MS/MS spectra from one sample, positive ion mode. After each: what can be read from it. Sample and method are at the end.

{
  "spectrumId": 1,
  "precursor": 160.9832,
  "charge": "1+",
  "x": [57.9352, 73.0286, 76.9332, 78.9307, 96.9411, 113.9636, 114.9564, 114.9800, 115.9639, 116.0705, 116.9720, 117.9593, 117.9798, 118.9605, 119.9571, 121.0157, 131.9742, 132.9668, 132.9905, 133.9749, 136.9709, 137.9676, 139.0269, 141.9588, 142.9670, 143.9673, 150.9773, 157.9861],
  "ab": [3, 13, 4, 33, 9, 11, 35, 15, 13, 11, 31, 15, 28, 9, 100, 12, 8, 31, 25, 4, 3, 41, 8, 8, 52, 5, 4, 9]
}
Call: Likely inorganic or metal-containing ion. RT = 2.9 min

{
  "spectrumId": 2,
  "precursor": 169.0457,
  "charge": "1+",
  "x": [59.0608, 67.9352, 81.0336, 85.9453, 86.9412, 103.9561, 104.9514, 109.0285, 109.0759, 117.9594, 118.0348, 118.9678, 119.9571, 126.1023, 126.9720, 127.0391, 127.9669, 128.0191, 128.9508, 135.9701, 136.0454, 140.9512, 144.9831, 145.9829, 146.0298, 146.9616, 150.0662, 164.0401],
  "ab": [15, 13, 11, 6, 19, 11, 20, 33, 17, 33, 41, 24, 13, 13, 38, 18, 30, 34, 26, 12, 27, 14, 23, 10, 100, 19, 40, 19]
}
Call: No annotation. RT = 2.9 min

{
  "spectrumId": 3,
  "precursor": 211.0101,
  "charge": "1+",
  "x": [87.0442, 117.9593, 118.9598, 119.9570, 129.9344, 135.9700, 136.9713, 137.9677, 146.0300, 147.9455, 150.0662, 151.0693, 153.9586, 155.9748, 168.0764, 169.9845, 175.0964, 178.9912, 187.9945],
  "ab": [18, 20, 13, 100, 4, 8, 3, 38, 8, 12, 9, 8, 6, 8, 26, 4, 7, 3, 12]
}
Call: No annotation. RT = 3.0 min

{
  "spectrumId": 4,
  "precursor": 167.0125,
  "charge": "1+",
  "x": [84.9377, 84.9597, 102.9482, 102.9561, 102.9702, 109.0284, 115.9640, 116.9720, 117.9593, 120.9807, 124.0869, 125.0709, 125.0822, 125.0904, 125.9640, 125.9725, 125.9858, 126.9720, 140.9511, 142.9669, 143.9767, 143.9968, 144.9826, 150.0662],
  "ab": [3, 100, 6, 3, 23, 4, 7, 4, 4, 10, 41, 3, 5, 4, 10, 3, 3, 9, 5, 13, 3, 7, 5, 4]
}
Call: Likely inorganic or metal-containing ion. RT = 3.0 min

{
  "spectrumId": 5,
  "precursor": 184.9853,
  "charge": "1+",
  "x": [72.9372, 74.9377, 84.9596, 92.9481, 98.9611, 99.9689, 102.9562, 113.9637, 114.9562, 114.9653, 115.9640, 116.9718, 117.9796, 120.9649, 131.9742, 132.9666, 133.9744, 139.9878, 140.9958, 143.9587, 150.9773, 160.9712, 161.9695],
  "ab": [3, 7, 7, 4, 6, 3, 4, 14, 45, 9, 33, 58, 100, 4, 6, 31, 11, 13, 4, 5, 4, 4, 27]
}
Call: Likely inorganic or metal-containing ion. RT = 3.1 min

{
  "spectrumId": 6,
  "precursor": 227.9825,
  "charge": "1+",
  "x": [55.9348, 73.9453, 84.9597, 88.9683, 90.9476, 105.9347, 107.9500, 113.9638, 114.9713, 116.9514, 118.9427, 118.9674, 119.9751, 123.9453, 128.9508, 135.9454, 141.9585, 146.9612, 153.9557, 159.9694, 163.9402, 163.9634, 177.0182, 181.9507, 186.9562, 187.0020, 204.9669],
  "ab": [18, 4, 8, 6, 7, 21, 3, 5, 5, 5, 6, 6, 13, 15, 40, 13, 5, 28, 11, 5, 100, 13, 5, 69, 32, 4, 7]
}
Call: Likely inorganic or metal-containing ion. RT = 3.5 min

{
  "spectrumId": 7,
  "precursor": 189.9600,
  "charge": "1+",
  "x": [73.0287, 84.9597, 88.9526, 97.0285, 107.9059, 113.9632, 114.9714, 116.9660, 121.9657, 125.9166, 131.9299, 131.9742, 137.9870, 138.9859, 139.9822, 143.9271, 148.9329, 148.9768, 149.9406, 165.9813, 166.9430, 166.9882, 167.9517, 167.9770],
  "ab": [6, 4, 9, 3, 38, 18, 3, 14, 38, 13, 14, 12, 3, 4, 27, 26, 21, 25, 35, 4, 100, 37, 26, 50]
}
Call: Likely inorganic or metal-containing ion. RT = 3.7 min

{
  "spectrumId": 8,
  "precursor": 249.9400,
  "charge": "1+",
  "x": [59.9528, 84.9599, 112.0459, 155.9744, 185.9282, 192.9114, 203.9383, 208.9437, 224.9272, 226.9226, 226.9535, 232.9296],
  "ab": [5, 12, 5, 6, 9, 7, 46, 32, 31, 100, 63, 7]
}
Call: Likely inorganic or metal-containing ion. RT = 3.7 min

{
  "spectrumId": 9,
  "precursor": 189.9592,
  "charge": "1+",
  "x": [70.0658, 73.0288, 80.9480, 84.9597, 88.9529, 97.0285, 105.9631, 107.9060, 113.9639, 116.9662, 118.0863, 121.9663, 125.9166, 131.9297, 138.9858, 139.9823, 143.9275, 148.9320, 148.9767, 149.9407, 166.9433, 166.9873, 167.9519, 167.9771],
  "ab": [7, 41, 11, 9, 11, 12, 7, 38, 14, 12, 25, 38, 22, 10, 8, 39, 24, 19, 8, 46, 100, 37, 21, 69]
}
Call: Likely inorganic or metal-containing ion. RT = 4.0 min

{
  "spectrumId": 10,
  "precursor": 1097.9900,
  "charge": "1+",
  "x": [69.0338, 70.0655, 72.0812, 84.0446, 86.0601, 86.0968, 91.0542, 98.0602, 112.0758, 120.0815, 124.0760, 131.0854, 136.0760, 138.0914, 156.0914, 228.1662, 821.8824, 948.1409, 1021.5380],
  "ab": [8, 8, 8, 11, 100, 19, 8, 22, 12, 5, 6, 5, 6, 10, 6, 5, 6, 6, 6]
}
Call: Fragments with one fitting formula: 136.0760 C8H10NO+, 131.0854 C10H11+, 124.0760 C7H10NO+, 120.0815 C8H10N+, 91.0542 C7H7+, 86.0968 C5H12N+, 86.0601 C4H8NO+, 84.0446 C4H6NO+, 72.0812 C4H10N+, 70.0655 C4H8N+, 69.0338 C4H5O+. Possible markers: 86.0968 (leucine or isoleucine immonium). RT = 4.6 min

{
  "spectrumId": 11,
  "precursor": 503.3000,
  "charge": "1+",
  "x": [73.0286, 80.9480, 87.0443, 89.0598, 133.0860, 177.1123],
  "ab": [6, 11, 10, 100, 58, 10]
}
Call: Ranked ion formulas (unconfirmed): C29H43O7+ (score 0.50, explains 70%). Fragments with one fitting formula: 89.0598 C4H9O2+, 87.0443 C4H7O2+, 73.0286 C3H5O2+. Possible markers: 89.0598 (polyethylene glycol unit). RT = 4.7 min

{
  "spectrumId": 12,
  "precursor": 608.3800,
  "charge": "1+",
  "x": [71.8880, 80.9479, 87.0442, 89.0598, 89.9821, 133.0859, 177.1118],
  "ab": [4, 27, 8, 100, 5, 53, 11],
  "label": ["", "", "C4H7O2+", "C4H9O2+", "", "", "C8H17O4+"]
}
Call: Likely HO-PEG13-OH, OCCOCCOCCOCCOCCOCCOCCOCCOCCOCCOCCOCCOCCO or a close isomer (C26H54O14, [M+NH4]+). RT = 4.7 min.
Structure candidates for C26H54O14 [M+NH4]+, most likely first: HO-PEG13-OH, OCCOCCOCCOCCOCCOCCOCCOCCOCCOCCOCCOCCOCCO (0.39); none of these (0.61)

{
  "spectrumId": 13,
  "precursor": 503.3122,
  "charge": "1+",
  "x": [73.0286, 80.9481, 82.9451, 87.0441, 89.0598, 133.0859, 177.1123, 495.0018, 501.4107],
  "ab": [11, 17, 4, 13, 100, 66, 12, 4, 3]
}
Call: Ranked ion formulas (unconfirmed): C26H48O7P+ (score 0.35, explains 69%). Fragments with one fitting formula: 89.0598 C4H9O2+, 87.0441 C4H7O2+, 73.0286 C3H5O2+. Possible markers: 89.0598 (polyethylene glycol unit). RT = 4.8 min

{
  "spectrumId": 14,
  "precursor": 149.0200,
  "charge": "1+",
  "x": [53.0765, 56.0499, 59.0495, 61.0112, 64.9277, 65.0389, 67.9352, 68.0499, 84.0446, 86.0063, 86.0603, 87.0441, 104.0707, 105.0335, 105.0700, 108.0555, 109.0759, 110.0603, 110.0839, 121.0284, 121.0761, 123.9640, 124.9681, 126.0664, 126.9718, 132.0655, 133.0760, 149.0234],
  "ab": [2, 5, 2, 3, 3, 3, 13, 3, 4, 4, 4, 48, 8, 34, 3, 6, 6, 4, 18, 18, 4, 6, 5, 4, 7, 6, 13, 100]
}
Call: Fragments with one fitting formula: 65.0389 C5H5+. RT = 5.3 min

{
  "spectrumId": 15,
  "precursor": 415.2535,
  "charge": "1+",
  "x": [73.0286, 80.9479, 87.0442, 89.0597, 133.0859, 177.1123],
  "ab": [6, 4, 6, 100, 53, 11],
  "label": ["C3H5O2+", "", "C4H7O2+", "C4H9O2+ (piece *CCOCCO)", "", "C8H17O4+ (piece *CCOCCOCCOCCO)"]
}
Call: Likely Nonaethylene glycol, OCCOCCOCCOCCOCCOCCOCCOCCOCCO (C18H38O10, [M+H]+). RT = 5.4 min.
Structure candidates for C18H38O10 [M+H]+, most likely first: Nonaethylene glycol, OCCOCCOCCOCCOCCOCCOCCOCCOCCO (0.71); none of these (0.29)

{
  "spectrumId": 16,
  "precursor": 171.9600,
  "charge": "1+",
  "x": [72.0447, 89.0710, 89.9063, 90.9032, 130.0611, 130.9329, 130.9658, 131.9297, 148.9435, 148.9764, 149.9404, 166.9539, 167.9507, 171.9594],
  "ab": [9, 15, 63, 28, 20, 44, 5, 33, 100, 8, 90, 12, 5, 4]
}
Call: Likely inorganic or metal-containing ion. RT = 6.0 min

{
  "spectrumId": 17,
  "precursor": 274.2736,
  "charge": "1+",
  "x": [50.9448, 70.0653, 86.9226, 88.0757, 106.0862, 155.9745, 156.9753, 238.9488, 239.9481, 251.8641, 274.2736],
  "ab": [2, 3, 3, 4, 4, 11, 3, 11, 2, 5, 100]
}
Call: Tentative composition C16H36NO2+. RT = 6.1 min

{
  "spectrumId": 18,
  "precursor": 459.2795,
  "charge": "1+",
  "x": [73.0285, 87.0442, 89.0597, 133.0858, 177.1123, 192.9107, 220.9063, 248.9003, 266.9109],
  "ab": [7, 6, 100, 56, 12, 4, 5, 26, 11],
  "label": ["C3H5O2+", "C4H7O2+", "C4H9O2+ (piece *CCOCCO)", "", "C8H17O4+ (piece *CCOCCOCCOCCO)", "", "", "", ""]
}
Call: Likely decaethylene glycol, OCCOCCOCCOCCOCCOCCOCCOCCOCCOCCO (C20H42O11, [M+H]+). Class: Organooxygen compounds. RT = 6.4 min.
Structure candidates for C20H42O11 [M+H]+, most likely first: decaethylene glycol, OCCOCCOCCOCCOCCOCCOCCOCCOCCOCCO (0.90); none of these (0.10)

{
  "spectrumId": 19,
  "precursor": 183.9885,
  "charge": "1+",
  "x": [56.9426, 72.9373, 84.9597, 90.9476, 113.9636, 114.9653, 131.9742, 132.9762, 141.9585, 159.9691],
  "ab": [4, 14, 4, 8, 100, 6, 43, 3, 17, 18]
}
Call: Likely inorganic or metal-containing ion. RT = 6.4 min

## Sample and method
Mass spectrometer: Q Exactive
Run type: blank
Method: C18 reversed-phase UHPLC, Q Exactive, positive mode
Title: EMP 500 Metabolomics
MassIVE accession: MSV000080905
